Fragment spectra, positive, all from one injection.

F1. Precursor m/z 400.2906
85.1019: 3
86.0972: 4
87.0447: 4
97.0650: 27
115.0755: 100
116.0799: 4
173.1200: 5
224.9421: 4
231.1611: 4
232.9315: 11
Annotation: Ion C18H42NO8+, likely [M+NH4]+ of C18H38O8; structure open. Likely class: Organooxygen compounds. A better scan would help confirm this. Elutes at 2.9 min.
Possible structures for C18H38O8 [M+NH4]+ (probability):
- CC(O)COC(C)COC(C)COC(C)COCCOCCOCCO (in silico) 7%
- CC(CO)OCC(C)OCC(C)OCC(C)OCCOCCOCCO (in silico) 5%
- not listed 88%

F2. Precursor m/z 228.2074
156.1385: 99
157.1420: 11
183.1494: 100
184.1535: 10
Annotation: Neutral losses: C2H7N to 183.1494. Ion formula probably C12H26N3O+. Elutes at 2.9 min.

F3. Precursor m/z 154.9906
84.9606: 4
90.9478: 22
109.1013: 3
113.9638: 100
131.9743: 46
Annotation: Likely inorganic or metal-containing ion. Elutes at 2.8 min.

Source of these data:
Organism or sample type: Zea mays
MS platform: Q-Exactive
Study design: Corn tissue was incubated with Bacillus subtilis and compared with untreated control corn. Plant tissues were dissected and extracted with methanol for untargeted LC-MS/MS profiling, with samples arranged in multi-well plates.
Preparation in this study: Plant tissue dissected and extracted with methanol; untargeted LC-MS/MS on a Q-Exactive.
Extract: methanol
Material: corn plant tissue
Treatment: untreated control
Title: Corn-Bacillus Interaction V
Keywords: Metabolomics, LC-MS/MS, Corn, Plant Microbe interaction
